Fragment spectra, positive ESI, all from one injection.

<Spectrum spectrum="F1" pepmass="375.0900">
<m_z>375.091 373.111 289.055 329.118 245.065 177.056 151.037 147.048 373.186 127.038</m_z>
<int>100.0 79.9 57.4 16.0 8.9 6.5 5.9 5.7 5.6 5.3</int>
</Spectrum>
Likely formula C13H20O11 ([M+Na]+, ion C13H20NaO11+). RT = 1.2 min

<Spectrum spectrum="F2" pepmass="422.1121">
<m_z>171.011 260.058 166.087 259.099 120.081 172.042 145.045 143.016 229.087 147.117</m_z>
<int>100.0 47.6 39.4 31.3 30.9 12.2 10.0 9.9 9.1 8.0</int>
<ion>"C7H7O3S+" "C10H14NO5S+" "C9H12NO2+" "C12H19O4S+" "C8H10N+" "C7H10NO2S+" "" "C6H7O2S+" "" "C11H15+"</ion>
</Spectrum>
Best ion formula, uncertain: C16H24NO10S+. RT = 0.7 min

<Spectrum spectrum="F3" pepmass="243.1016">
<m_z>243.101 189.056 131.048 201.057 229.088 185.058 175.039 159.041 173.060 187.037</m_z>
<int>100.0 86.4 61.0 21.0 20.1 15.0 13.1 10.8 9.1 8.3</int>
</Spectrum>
Ion formula C15H15O3+; adduct and structure open. A better scan would help confirm this. RT = 0.8 min

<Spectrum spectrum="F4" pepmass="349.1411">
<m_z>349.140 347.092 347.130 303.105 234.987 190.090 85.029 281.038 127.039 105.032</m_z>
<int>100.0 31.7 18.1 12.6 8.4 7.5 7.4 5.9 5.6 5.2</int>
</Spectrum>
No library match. No confident formula. Small ions: 127.039 C6H7O3+. RT = 1.0 min

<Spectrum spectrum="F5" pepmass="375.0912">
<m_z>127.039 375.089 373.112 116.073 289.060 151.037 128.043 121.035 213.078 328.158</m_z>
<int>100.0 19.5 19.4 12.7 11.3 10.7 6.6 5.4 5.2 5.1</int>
<ion>"C6H7O3+" "C15H19O11+ precursor" "" "" "" "" "" "" "" ""</ion>
</Spectrum>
Best ion formula, uncertain: C15H19O11+. A better scan would help confirm this. RT = 0.7 min

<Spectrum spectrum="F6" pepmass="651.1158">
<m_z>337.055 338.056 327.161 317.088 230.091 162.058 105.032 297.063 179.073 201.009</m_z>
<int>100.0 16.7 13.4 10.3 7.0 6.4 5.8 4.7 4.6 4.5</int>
<ion>"C15H13O9+" "" "" "" "" "" "C5H6NaO+" "" "" ""</ion>
</Spectrum>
Best ion formula, uncertain: C26H28NaO18+. A better scan would help confirm this. RT = 0.9 min

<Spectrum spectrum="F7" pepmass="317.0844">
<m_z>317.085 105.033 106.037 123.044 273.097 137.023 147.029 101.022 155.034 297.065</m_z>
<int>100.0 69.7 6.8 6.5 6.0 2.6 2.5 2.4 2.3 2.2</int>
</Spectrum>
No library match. Candidate ion formulas, none certain: C11H18NaO9+ (score 0.70, explains 57%). The first would be C11H18O9 as [M+Na]+. Under C11H18NaO9+: assigned ions: 123.044 C7H7O2+, 105.033 C7H5O+. RT = 1.1 min

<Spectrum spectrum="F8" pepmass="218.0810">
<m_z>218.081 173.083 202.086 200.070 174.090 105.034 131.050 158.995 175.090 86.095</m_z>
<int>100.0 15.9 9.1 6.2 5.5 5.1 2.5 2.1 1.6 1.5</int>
<ion>"C12H12NO3+ precursor" "C11H11NO+•" "" "C12H10NO2+" "" "C7H5O+" "C9H7O+" "" "" ""</ion>
</Spectrum>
Likely formula C12H11NO3 ([M+H]+, ion C12H12NO3+). A better scan would help confirm this. RT = 1.2 min

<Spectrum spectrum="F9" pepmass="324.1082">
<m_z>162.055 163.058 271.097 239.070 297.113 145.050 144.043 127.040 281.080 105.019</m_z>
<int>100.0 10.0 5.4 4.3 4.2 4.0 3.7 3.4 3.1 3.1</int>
<ion>"C9H8NO2+" "" "" "" "" "" "" "" "" ""</ion>
</Spectrum>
Likely formula C15H17NO7 ([M+H]+, ion C15H18NO7+). RT = 1.3 min

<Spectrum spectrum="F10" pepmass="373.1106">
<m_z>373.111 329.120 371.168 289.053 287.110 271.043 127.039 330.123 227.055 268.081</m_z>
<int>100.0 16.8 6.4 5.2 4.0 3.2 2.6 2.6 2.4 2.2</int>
<ion>"C14H22NaO10+ precursor" "C13H22NaO8+" "" "C9H14NaO9+" "C11H20NaO7+" "C9H12NaO8+" "C6H7O3+" "" "C10H11O6+" ""</ion>
</Spectrum>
Best ion formula, uncertain: C14H22NaO10+. A better scan would help confirm this. RT = 1.3 min

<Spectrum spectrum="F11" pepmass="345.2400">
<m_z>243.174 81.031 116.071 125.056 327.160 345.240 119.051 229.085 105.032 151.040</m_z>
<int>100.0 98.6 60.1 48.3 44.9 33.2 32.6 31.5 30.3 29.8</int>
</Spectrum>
Best ion formula, uncertain: C20H34NaO3+. RT = 1.0 min

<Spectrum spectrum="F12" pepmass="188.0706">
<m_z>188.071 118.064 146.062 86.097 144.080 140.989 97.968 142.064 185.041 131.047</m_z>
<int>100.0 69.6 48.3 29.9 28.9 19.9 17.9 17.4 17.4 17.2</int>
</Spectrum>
Ion formula C11H10NO2+; adduct and structure open. RT = 0.7 min

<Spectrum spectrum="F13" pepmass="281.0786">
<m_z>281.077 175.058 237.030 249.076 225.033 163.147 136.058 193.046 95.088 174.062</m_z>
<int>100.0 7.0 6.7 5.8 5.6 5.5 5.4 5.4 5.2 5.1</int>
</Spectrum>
Best ion formula, uncertain: C15H14NaO4+. A better scan would help confirm this. RT = 1.0 min

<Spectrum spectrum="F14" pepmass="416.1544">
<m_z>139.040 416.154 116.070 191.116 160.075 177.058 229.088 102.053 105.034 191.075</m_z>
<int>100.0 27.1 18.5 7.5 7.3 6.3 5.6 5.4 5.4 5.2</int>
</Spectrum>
Best ion formula, uncertain: C18H26NO10+. A better scan would help confirm this. RT = 0.8 min

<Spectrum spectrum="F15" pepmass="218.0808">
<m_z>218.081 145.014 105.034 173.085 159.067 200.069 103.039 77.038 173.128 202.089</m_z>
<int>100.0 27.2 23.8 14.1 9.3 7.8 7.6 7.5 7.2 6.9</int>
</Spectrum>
Ion formula C12H12NO3+; adduct and structure open. A better scan would help confirm this. RT = 0.7 min

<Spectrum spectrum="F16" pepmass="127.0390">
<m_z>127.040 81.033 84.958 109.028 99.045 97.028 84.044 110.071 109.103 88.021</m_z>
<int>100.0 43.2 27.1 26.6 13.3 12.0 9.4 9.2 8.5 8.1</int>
<ion>"C6H7O3+ precursor" "C5H5O+" "" "C6H5O2+" "C5H7O2+" "C5H5O2+" "" "" "" ""</ion>
</Spectrum>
Ion formula C6H7O3+; adduct and structure open. A better scan would help confirm this. RT = 0.7 min

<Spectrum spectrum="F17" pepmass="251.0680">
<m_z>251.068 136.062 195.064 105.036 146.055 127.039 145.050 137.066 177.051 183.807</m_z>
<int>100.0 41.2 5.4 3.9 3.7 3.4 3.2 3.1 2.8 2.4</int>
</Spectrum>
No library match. No confident formula. Small ions: 145.050 C6H9O4+, 127.039 C6H7O3+. RT = 1.0 min

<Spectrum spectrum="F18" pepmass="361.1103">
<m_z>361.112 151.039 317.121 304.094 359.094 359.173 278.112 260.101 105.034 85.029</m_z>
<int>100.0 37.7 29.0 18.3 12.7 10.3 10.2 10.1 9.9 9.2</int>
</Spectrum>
Best ion formula, uncertain: C13H22NaO10+. The call may need more than this one scan. RT = 1.2 min

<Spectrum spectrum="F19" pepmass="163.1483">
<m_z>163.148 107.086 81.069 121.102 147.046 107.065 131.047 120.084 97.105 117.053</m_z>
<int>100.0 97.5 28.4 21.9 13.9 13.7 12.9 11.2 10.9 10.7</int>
<ion>"C12H19+ precursor" "C8H11+" "C6H9+" "" "" "" "" "" "" ""</ion>
</Spectrum>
Best ion formula, uncertain: C12H19+. RT = 0.7 min

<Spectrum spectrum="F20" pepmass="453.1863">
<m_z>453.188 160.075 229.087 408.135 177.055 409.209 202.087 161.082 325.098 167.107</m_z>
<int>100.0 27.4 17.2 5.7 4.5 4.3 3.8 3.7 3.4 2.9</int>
<ion>"C21H29N2O9+ precursor" "C10H10NO+" "" "" "C10H9O3+" "" "C12H12NO2+" "" "" "C10H15O2+"</ion>
</Spectrum>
Likely formula C21H28N2O9 ([M+H]+, ion C21H29N2O9+). A better scan would help confirm this. RT = 1.3 min.
Chance of each structure for C21H28N2O9 [M+H]+: CN(C)CCc1c[nH]c2ccc(OC3OC(COC(=O)CC(=O)O)C(O)C(O)C3O)cc12 (in silico), p=0.10; CN(C)CCc1c[nH]c2cccc(OC3OC(COC(=O)CC(=O)O)C(O)C(O)C3O)c12 (in silico), p=0.05; other, p=0.85

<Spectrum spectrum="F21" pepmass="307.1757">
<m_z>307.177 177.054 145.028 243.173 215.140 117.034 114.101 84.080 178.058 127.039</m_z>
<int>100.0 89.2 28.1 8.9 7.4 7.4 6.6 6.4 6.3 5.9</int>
<ion>"C15H23N4O3+ precursor" "C10H9O3+ feruloyl acylium" "C9H5O2+" "" "" "C8H5O+" "" "" "" "C6H7O3+"</ion>
</Spectrum>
Likely Feruloyl agmatine, COc1cc(C=CC(=O)NCCCCNC(=N)N)ccc1O (C15H22N4O3, [M+H]+). Class: Cinnamic acids and derivatives. RT = 1.3 min.
Chance of each structure for C15H22N4O3 [M+H]+: Feruloyl agmatine, COc1cc(C=CC(=O)NCCCCNC(=N)N)ccc1O, p=0.73; other, p=0.27

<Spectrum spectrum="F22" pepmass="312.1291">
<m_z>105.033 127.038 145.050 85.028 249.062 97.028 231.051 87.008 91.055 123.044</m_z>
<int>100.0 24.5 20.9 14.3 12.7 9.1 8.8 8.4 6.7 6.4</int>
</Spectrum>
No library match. Candidate ion formulas, none certain: C11H22NO9+ (score 0.45, explains 45%). Small ions: 145.050 C6H9O4+, 105.033 C7H5O+, 87.008 C3H3O3+, 85.028 C4H5O2+. RT = 1.1 min

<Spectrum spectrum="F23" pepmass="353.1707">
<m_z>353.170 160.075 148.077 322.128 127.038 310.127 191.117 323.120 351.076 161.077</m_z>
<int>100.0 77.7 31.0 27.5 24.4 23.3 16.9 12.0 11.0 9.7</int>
<ion>"C17H25N2O6+ precursor" "C10H10NO+" "" "C16H20NO6+" "C6H7O3+" "C15H20NO6+" "C11H15N2O+" "" "" ""</ion>
</Spectrum>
Best ion formula, uncertain: C17H25N2O6+. RT = 0.7 min.
Chance of each structure for C17H24N2O6 [M+H]+: CNCCc1c[nH]c2ccc(OC3OC(CO)C(O)C(O)C3O)cc12, p=0.14; other, p=0.86

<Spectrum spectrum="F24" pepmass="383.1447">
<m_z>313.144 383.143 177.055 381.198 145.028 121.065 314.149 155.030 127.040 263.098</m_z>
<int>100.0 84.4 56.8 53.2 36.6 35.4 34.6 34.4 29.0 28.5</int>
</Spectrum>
Ion formula C17H23N2O8+; adduct and structure open. A better scan would help confirm this. RT = 0.7 min

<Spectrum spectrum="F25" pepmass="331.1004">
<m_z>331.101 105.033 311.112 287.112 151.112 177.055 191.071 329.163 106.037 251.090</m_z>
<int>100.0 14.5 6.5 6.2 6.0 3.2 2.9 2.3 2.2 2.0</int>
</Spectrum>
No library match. No confident formula. Small ions: 151.112 C10H15O+. RT = 1.4 min

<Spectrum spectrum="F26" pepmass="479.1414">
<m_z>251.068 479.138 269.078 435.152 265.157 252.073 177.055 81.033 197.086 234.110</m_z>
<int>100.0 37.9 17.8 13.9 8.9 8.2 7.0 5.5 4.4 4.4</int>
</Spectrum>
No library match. No confident formula. Neutral losses: CO2 to 435.152. Small ions: 81.033 C5H5O+. RT = 1.2 min

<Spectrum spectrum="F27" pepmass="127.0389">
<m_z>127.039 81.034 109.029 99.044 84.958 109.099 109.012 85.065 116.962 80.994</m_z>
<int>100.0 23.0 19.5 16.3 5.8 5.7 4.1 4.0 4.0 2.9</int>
<ion>"C6H7O3+ precursor" "C5H5O+" "C6H5O2+" "C5H7O2+" "" "" "" "" "" ""</ion>
</Spectrum>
Ion formula C6H7O3+; adduct and structure open. A better scan would help confirm this. RT = 1.1 min

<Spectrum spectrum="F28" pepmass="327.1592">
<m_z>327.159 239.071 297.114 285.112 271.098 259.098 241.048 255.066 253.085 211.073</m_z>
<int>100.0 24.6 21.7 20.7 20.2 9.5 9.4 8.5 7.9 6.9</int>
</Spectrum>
Ion formula C20H23O4+; adduct and structure open. A better scan would help confirm this. RT = 0.9 min

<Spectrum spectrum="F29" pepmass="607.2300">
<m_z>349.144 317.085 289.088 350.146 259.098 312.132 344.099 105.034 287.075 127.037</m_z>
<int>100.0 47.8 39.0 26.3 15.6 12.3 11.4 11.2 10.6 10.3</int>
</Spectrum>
Best ion formula, uncertain: C35H36NaO8+. A better scan would help confirm this. RT = 0.8 min

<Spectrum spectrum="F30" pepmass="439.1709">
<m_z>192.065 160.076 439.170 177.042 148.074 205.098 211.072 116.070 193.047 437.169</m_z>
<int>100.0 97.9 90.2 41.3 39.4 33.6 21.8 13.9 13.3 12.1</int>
<ion>"C10H10NO3+" "C10H10NO+" "C20H27N2O9+ precursor" "C9H7NO3+•" "" "" "C9H11N2O4+" "C5H10NO2+" "" ""</ion>
</Spectrum>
Likely formula C20H26N2O9 ([M+H]+, ion C20H27N2O9+). RT = 1.3 min.
Chance of each structure for C20H26N2O9 [M+H]+: CNCCc1c[nH]c2ccc(OC3OC(COC(=O)CC(=O)O)C(O)C(O)C3O)cc12 (in silico), p=0.12; other, p=0.88

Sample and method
Organism: Citrus sinensis
Mass spectrometer: maXis 4G
Preparation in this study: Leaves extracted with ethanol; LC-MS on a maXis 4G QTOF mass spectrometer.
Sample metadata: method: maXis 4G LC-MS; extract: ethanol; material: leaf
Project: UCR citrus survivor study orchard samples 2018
